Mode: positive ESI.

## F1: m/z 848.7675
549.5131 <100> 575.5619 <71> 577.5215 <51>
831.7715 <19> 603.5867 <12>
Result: Tentative composition C53H102NO6+. This scan alone may not settle the call. RT = 1653 s.
Annotated peaks: 577.5215 = C37H69O4+

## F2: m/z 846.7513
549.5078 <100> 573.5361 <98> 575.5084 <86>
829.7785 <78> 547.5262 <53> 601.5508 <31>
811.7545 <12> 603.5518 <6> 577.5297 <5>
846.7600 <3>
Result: Tentative composition C53H100NO6+. This scan alone may not settle the call. RT = 1631 s.
Annotated peaks: 846.7600 = C53H100NO6+ (precursor) | 603.5518 = C36H75O6+ | 601.5508 = C40H73O3+ | 575.5084 = C37H67O4+

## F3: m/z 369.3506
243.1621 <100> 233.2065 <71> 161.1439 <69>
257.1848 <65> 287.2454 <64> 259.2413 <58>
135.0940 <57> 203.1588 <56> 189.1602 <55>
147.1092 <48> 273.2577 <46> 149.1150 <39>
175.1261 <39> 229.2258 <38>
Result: Tentative composition C27H45+. This scan alone may not settle the call. Much of the strong signal is not assigned to this ion. RT = 1713 s

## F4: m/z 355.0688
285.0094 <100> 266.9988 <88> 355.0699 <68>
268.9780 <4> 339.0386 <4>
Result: Reads as siloxane background ion. RT = 1616 s

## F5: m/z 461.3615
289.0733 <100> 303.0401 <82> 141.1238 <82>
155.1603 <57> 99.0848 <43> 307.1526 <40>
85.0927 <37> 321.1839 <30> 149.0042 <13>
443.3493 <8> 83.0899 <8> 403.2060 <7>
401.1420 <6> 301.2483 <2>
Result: Tentative composition C29H49O4+. Another ion of the same compound would help confirm this. Much of the strong signal is not assigned to this ion. RT = 1757 s

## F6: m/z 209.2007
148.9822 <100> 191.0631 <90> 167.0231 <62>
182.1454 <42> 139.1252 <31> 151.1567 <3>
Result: The ion is C13H25N2+. This scan alone may not settle the call. Much of the strong signal is not assigned to this ion. RT = 1752 s

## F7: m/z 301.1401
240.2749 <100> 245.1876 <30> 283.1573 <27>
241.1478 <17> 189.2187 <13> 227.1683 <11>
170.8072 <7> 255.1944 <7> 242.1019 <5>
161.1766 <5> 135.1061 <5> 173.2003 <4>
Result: The ion is C16H22NaO4+. Another ion of the same compound would help confirm this. RT = 1696 s

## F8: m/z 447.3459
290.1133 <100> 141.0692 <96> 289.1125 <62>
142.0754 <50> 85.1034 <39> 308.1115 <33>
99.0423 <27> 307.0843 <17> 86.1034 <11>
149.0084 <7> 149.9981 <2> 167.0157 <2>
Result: Tentative composition C28H47O4+. This scan alone may not settle the call. Much of the strong signal is not assigned to this ion. RT = 1727 s

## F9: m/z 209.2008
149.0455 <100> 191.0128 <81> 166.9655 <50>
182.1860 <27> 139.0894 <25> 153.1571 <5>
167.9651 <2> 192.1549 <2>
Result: The ion is C13H25N2+. This scan alone may not settle the call. Much of the strong signal is not assigned to this ion. RT = 1724 s

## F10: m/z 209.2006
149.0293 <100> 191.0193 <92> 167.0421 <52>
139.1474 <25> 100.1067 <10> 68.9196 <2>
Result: The ion is C13H25N2+. This scan alone may not settle the call. Much of the strong signal is not assigned to this ion. RT = 1743 s

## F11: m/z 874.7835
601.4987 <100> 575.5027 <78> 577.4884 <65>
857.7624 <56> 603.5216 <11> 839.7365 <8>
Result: Tentative composition C55H104NO6+. RT = 1662 s.
Annotated peaks: 857.7624 = C55H101O6+ (NH3 lost) | 577.4884 = C36H65O5+ | 575.5027 = C37H67O4+

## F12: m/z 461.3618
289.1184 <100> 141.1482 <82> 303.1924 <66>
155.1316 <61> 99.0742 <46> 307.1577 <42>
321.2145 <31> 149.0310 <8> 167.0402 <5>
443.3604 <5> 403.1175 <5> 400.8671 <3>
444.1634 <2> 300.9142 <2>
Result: Tentative composition C29H49O4+. Another ion of the same compound would help confirm this. Much of the strong signal is not assigned to this ion. RT = 1734 s

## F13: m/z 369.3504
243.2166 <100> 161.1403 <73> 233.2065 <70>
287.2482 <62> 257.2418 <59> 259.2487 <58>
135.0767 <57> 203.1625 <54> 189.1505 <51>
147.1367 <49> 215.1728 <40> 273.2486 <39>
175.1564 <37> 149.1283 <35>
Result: Tentative composition C27H45+. This scan alone may not settle the call. Much of the strong signal is not assigned to this ion. RT = 1681 s

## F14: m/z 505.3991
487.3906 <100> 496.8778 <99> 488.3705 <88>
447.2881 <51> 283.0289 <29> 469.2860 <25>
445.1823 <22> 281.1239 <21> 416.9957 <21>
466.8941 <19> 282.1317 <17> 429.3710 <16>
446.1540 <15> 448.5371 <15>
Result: Tentative composition C30H53N2O4+. RT = 1728 s

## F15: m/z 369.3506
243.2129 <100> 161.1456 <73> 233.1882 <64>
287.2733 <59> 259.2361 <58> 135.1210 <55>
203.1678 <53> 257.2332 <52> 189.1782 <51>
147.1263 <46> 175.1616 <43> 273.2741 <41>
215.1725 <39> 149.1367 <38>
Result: The ion is C27H45+. This scan alone may not settle the call. Much of the strong signal is not assigned to this ion. RT = 1694 s

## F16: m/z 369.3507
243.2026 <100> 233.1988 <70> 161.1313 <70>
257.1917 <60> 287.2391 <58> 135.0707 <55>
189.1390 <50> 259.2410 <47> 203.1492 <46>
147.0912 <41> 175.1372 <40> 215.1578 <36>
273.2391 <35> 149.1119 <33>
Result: Tentative composition C27H45+. This scan alone may not settle the call. Much of the strong signal is not assigned to this ion. RT = 1744 s

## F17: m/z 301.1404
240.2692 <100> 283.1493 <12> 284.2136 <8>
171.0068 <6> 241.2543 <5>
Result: Tentative composition C16H22NaO4+. This scan alone may not settle the call. RT = 1731 s

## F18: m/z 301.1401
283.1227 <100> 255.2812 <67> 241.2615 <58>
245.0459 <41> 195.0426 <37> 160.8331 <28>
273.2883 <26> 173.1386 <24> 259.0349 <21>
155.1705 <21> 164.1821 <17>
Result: Tentative composition C16H22NaO4+. This scan alone may not settle the call. RT = 1715 s

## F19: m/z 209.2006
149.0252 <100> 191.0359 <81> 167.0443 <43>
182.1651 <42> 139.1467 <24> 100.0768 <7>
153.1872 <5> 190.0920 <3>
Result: The ion is C13H25N2+. This scan alone may not settle the call. Much of the strong signal is not assigned to this ion. RT = 1714 s

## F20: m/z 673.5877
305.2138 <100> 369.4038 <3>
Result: The ion is C45H78NaO2+. This scan alone may not settle the call. Much of the strong signal is not assigned to this ion. RT = 1746 s

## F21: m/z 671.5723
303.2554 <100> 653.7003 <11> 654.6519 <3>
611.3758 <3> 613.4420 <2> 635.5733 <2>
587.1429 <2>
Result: The ion is C45H76NaO2+. This scan alone may not settle the call. RT = 1710 s

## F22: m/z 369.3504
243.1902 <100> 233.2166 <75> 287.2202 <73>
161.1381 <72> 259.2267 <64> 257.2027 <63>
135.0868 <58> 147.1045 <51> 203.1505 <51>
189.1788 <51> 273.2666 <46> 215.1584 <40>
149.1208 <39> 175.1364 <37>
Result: The ion is C27H45+. This scan alone may not settle the call. Much of the strong signal is not assigned to this ion. RT = 1673 s

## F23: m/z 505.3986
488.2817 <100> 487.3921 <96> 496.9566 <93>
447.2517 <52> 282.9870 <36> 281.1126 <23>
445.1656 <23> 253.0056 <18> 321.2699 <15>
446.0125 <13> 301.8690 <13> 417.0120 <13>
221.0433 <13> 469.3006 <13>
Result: Tentative composition C30H53N2O4+. This scan alone may not settle the call. RT = 1717 s

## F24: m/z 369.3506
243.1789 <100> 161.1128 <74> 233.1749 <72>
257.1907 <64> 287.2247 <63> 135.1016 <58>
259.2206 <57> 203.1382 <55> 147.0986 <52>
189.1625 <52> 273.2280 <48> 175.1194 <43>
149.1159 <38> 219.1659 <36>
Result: Tentative composition C27H45+. This scan alone may not settle the call. Much of the strong signal is not assigned to this ion. RT = 1735 s

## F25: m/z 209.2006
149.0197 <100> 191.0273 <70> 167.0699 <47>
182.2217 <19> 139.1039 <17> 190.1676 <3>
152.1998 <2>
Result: The ion is C13H25N2+. This scan alone may not settle the call. Much of the strong signal is not assigned to this ion. RT = 1690 s

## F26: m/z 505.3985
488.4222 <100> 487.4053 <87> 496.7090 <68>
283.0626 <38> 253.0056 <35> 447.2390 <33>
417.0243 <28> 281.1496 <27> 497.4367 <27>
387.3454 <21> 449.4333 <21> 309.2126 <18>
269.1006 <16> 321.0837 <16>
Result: Tentative composition C30H53N2O4+. This scan alone may not settle the call. Much of the strong signal is not assigned to this ion. RT = 1706 s

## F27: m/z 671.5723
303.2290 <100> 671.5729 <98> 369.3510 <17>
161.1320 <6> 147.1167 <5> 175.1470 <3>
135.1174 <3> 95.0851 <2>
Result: A weak lead: CE 18:2, C45H76O2, [M+Na]+. RT = 1709 s.
Annotated peaks: 671.5729 = C45H76NaO2+ (precursor) | 303.2290 = C18H32NaO2+ | 161.1320 = C12H17+ | 147.1167 = C11H15+

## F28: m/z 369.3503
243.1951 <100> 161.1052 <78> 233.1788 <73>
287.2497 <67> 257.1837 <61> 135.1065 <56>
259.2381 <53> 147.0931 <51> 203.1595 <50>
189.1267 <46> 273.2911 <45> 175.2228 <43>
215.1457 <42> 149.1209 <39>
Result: The ion is C27H45+. This scan alone may not settle the call. Much of the strong signal is not assigned to this ion. RT = 1702 s

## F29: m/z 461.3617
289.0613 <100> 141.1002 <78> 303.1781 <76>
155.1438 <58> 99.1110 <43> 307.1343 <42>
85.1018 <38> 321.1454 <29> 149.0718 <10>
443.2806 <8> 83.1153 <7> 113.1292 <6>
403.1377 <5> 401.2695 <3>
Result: Tentative composition C29H49O4+. This scan alone may not settle the call. Much of the strong signal is not assigned to this ion. RT = 1711 s

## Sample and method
Instrument: LTQ Velos ETD
Sample: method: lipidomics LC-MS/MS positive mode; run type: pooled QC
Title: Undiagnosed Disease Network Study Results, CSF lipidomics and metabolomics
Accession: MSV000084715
